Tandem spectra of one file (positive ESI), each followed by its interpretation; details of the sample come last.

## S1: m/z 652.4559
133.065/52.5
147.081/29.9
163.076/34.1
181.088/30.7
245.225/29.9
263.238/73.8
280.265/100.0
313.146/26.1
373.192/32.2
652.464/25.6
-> Not annotated. Observed at 8.3 min.

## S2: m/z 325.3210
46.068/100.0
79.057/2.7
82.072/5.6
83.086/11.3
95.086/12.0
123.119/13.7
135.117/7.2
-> Small ions: 95.086 C7H11+, 83.086 C6H11+. Observed at 8.3 min.

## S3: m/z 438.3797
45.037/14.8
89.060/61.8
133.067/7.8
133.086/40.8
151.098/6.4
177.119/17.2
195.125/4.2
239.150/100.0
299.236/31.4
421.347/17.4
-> C23H52NO6+; most likely C23H48O6 as [M+NH4]+. No structure assigned. Class: Organooxygen compounds. Confidence 0.88. Observed at 8.3 min.
Peak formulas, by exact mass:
- 239.150: C10H23O6+
Structure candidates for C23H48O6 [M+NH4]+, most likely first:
- 2-[2-[2-[2-(2-tridecoxyethoxy)ethoxy]ethoxy]ethoxy]ethanol, CCCCCCCCCCCCCOCCOCCOCCOCCOCCO: 15%
- CCCCCCCCCCCC(C)OCCOCCOCCOCCOCCO (in silico): 5%
- other: 80%

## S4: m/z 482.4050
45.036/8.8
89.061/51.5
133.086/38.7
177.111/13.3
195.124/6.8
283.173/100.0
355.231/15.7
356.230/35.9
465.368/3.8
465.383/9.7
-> Composition C25H56NO7+; not identified further. A better scan would help confirm this. Observed at 8.3 min.

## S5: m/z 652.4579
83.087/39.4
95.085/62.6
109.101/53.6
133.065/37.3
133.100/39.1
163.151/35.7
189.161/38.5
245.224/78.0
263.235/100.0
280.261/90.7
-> Small ions: 109.101 C8H13+, 95.085 C7H11+. Observed at 8.3 min.

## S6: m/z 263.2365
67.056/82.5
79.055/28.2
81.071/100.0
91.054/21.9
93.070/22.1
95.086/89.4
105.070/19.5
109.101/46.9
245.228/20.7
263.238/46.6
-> Composition C18H31O+; not identified further. Class: Fatty Acyls. Confidence 1.00. Observed at 8.3 min.
Peak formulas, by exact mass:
- 79.055: C6H7+
- 81.071: C6H9+
- 91.054: C7H7+
- 93.070: C7H9+
- 95.086: C7H11+
- 105.070: C8H9+
- 109.101: C8H13+
- 245.228: C18H29+ loss of H2O
- 263.238: precursor

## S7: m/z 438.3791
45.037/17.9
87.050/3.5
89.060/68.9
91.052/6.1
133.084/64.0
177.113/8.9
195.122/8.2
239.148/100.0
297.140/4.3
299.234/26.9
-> C23H52NO6+; most likely C23H48O6 as [M+NH4]+. No structure assigned. Class: Organooxygen compounds. A better scan would help confirm this. Confidence 0.84. Observed at 8.3 min.
Peak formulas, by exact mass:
- 195.122: C8H19O5+
- 239.148: C10H23O6+
Structure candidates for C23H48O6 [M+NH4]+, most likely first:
- 2-[2-[2-[2-(2-tridecoxyethoxy)ethoxy]ethoxy]ethoxy]ethanol, CCCCCCCCCCCCCOCCOCCOCCOCCOCCO: 10%
- CCCCCCCCCCCC(C)OCCOCCOCCOCCOCCO (in silico): 6%
- CCCCCCCC(CCCCC)OCCOCCOCCOCCOCCO: 3%
- other: 81%

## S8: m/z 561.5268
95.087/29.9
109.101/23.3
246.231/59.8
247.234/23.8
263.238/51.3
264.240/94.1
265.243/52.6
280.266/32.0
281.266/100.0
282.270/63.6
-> Best ion formula, uncertain: C36H67N2O2+. The selected precursor is its M+2 isotope peak. Observed at 8.3 min.

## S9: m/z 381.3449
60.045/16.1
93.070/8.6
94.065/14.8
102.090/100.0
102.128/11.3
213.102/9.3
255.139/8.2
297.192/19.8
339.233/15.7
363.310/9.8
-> Small ions: 102.128 C6H16N+, 94.065 C6H8N+, 93.070 C7H9+, 60.045 C2H6NO+. Observed at 8.4 min.

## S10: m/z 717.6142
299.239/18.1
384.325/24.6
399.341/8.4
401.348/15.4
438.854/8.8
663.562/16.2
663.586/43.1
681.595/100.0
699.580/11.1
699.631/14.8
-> Mass differences fit 2 H2O to 681.595, 3 H2O to 663.586. Observed at 8.4 min.

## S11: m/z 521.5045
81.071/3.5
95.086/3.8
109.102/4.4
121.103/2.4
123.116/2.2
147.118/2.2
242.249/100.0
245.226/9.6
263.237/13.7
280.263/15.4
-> Ranked ion formulas (unconfirmed): C33H65N2O2+ 0.47. Observed at 8.4 min.

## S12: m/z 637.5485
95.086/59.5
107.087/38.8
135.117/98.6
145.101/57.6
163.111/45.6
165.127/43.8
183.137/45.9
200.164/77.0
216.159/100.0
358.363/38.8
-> Small ions: 145.101 C11H13+, 135.117 C10H15+, 95.086 C7H11+. Observed at 8.4 min.

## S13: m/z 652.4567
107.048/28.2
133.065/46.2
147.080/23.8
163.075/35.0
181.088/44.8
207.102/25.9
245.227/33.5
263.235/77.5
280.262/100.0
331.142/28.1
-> Unassigned. Observed at 8.4 min.

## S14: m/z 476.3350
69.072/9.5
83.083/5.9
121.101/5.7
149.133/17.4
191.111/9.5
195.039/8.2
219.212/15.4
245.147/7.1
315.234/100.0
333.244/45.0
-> Tentatively Chaxine B, CC(C)C(C)C=CC(C)C1CCC2C(=CC(=O)OC3(C)CCC(O)CC3=O)C(=O)CCC21C or a related isomer (C28H42O5, [M+NH4]+). Confidence 0.51. Observed at 8.4 min.
Peak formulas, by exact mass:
- 121.101: C9H13+
- 149.133: C11H17+
- 219.212: C16H27+
- 315.234: C21H31O2+
- 333.244: C21H33O3+
Structure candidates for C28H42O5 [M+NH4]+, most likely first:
- Chaxine B, CC(C)C(C)C=CC(C)C1CCC2C(=CC(=O)OC3(C)CCC(O)CC3=O)C(=O)CCC21C: 41%
- CC(C)C(C)C=CC(C)C1CCC2C(=CC(=O)OC3CCC(C)(O)C(=O)C3)C(=O)CCC21C: 6%
- other: 53%

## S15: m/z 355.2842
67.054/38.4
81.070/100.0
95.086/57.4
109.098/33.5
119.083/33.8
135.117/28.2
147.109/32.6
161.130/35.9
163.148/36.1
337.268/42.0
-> Small ions: 163.148 C12H19+, 135.117 C10H15+, 95.086 C7H11+, 81.070 C6H9+, 67.054 C5H7+. Observed at 8.4 min.

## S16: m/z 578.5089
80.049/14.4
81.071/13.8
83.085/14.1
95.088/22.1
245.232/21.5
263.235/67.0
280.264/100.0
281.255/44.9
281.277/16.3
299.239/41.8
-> Small ions: 83.085 C6H11+, 81.071 C6H9+, 80.049 C5H6N+. Observed at 8.4 min.

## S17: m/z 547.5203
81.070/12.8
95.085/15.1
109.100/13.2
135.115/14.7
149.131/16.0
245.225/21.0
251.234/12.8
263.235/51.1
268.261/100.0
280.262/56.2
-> Small ions: 95.085 C7H11+, 81.070 C6H9+. Observed at 8.5 min.

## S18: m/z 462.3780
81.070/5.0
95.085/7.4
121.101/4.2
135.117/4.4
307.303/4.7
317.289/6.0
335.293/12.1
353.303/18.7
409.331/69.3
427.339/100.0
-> Likely the lipid MG 22:1;O2 (C25H48O6, [M+NH4]+). Confidence 0.75. Observed at 8.5 min.
Peak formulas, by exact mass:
- 81.070: C6H9+
- 95.085: C7H11+
- 121.101: C9H13+
- 135.117: C10H15+
- 335.293: C22H39O2+
- 353.303: C22H41O3+
- 409.331: C25H45O4+ loss of 2 H2O + NH3
- 427.339: C25H47O5+ loss of H2O + NH3

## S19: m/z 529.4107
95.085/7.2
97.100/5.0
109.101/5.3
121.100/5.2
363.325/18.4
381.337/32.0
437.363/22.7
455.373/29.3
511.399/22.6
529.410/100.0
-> Best ion formula, uncertain: C30H57O7+. Confidence 0.77. Observed at 8.5 min.
Peak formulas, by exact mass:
- 95.085: C7H11+
- 97.100: C7H13+
- 109.101: C8H13+
- 121.100: C9H13+
- 363.325: C24H43O2+
- 381.337: C24H45O3+
- 437.363: C27H49O4+ loss of C3H8O3
- 455.373: C27H51O5+ loss of C3H6O2
- 511.399: C30H55O6+ loss of H2O
- 529.410: precursor

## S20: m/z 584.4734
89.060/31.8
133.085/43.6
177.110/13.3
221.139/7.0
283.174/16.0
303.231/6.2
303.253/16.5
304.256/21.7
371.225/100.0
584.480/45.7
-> Tentatively CCCCCCCCCCCCCCOCCOCCOCCOCCOCCOCCOCCOCCO or a related isomer (C30H62O9, [M+NH4]+). Confidence 0.51. Observed at 8.5 min.
Peak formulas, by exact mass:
- 89.060: C4H9O2+
- 133.085: C6H13O3+
- 221.139: C10H21O5+
- 283.174: C12H27O7+
- 303.231: C20H31O2+
- 303.253: C17H35O4+
- 371.225: C16H35O9+
- 584.480: precursor
Structure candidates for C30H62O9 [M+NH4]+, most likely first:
- CCCCCCCCCCCCCCOCCOCCOCCOCCOCCOCCOCCOCCO: 35%
- CCCCCCCCCCCCC(C)OCCOCCOCCOCCOCCOCCOCCOCCO (in silico): 5%
- other: 60%

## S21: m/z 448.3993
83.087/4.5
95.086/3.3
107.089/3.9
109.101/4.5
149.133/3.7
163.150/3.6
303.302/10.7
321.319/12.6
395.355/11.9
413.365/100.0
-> Tentatively the lipid MG 22:0;O (C25H50O5, [M+NH4]+). Confidence 0.67. Observed at 8.6 min.
Peak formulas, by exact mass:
- 109.101: C8H13+
- 303.302: C22H39+
- 413.365: C25H49O4+ loss of H2O + NH3

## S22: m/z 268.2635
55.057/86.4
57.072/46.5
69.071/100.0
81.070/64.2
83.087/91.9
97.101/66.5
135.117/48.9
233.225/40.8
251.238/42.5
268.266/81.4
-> Mass differences fit NH3 to 251.238, H2O + NH3 to 233.225. Small ions: 97.101 C7H13+, 81.070 C6H9+. Observed at 8.6 min.

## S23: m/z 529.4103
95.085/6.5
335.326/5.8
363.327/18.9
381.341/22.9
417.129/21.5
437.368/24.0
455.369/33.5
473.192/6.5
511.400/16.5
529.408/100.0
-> Best ion formula, uncertain: C30H57O7+. A better scan would help confirm this. Observed at 8.6 min.

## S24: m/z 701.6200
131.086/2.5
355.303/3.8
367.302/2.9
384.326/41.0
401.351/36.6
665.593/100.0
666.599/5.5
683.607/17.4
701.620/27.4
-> Tentatively CCCCCCC(O)CCCCCCCCCCC(=O)NCc1cccc(CNC(=O)CCCCCCCCCCC(O)CCCCCC)c1 or a related isomer (C44H80N2O4, [M+H]+). Class: Fatty Acyls. Confidence 0.55. Observed at 8.6 min.
Peak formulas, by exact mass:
- 384.326: C26H42NO+
- 401.351: C26H45N2O+
- 665.593: C44H77N2O2+ loss of 2 H2O
- 683.607: C44H79N2O3+ loss of H2O
- 701.620: precursor
Structure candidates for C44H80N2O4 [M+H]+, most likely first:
- CCCCCCC(O)CCCCCCCCCCC(=O)NCc1cccc(CNC(=O)CCCCCCCCCCC(O)CCCCCC)c1: 55%
- CCCCCCC(O)CCCCCCCCCCC(=O)NCc1ccc(CNC(=O)CCCCCCCCCCC(O)CCCCCC)cc1: 5%
- other: 40%

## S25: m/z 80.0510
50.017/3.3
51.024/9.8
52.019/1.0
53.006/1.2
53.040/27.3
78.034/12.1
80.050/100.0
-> Composition C5H6N+; not identified further. Observed at 8.6 min.

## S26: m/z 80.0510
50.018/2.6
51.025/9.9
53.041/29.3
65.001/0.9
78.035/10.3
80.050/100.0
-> Composition C5H6N+; not identified further. Observed at 8.7 min.

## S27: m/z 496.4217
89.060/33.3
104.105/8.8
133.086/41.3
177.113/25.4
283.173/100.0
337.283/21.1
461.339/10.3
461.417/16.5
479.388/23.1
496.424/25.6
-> C26H58NO7+; most likely C26H54O7 as [M+NH4]+. No structure assigned. A better scan would help confirm this. Confidence 0.85. Observed at 8.7 min.
Peak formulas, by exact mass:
- 283.173: C12H27O7+
- 496.424: precursor
Structure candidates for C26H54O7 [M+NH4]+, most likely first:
- 3,6,9,12,15,18-Hexaoxadotriacontan-1-ol, CCCCCCCCCCCCCCOCCOCCOCCOCCOCCOCCO: 28%
- CCCCCCCCCCCCC(C)OCCOCCOCCOCCOCCOCCO (in silico): 5%
- other: 67%

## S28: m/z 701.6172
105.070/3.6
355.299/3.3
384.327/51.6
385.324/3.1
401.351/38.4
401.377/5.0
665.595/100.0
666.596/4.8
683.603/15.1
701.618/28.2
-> Tentatively CCCCCCC(O)CCCCCCCCCCC(=O)NCc1cccc(CNC(=O)CCCCCCCCCCC(O)CCCCCC)c1 or a related isomer (C44H80N2O4, [M+H]+). Class: Fatty Acyls. Confidence 0.55. Observed at 8.7 min.
Peak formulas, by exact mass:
- 384.327: C26H42NO+
- 401.351: C26H45N2O+
- 401.377: C28H49O+
- 665.595: C44H77N2O2+ loss of 2 H2O
- 701.618: precursor
Structure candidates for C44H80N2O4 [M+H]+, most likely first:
- CCCCCCC(O)CCCCCCCCCCC(=O)NCc1cccc(CNC(=O)CCCCCCCCCCC(O)CCCCCC)c1: 55%
- CCCCCCC(O)CCCCCCCCCCC(=O)NCc1ccc(CNC(=O)CCCCCCCCCCC(O)CCCCCC)cc1: 5%
- other: 40%

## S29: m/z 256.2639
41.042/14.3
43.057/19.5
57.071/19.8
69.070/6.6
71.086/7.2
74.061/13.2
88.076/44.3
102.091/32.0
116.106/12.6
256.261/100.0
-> Ranked ion formulas (unconfirmed): C16H34NO+ 0.67. Top candidate: [M+H]+ of C16H33NO. Under C16H34NO+: fragment formulas: 116.106 C6H14NO+, 102.091 C5H12NO+, 88.076 C4H10NO+, 74.061 C3H8NO+, 71.086 C5H11+, 69.070 C5H9+, 57.071 C4H9+. Observed at 8.7 min.

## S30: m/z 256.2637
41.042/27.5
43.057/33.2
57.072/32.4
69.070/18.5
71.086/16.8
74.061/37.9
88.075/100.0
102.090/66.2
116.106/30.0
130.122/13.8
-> Ranked ion formulas (unconfirmed): C16H34NO+ 0.86. Top candidate: [M+H]+ of C16H33NO. Under C16H34NO+: fragment formulas: 130.122 C7H16NO+, 102.090 C5H12NO+, 88.075 C4H10NO+, 74.061 C3H8NO+, 71.086 C5H11+, 69.070 C5H9+. Observed at 8.7 min.

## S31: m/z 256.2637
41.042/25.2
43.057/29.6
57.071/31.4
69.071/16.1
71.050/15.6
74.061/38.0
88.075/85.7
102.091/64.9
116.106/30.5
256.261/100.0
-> Ranked ion formulas (unconfirmed): C16H34NO+ 0.66. Top candidate: [M+H]+ of C16H33NO. Under C16H34NO+: fragment formulas: 116.106 C6H14NO+, 102.091 C5H12NO+, 88.075 C4H10NO+, 74.061 C3H8NO+, 71.050 C4H7O+, 69.071 C5H9+. Observed at 8.7 min.

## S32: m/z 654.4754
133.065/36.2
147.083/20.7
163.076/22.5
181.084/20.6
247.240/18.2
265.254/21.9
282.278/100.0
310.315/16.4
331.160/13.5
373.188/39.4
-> No confident match or formula. Observed at 8.8 min.

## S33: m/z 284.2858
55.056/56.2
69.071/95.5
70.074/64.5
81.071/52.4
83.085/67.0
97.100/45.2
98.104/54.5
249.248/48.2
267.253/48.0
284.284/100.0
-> Mass differences fit H2O + NH3 to 249.248. Small ions: 83.085 C6H11+, 81.071 C6H9+, 69.071 C5H9+. Observed at 8.8 min.

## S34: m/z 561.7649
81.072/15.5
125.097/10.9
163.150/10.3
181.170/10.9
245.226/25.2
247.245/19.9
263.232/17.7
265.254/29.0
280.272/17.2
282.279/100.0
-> Small ions: 125.097 C8H13O+. Observed at 8.8 min.

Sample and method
Source given for the study: unidentified soil organisms
Instrument: TripleTOF 5600
Material: soil
Method: positive mode, TripleTOF 5600
Title: Nitrogen deposition soil samples
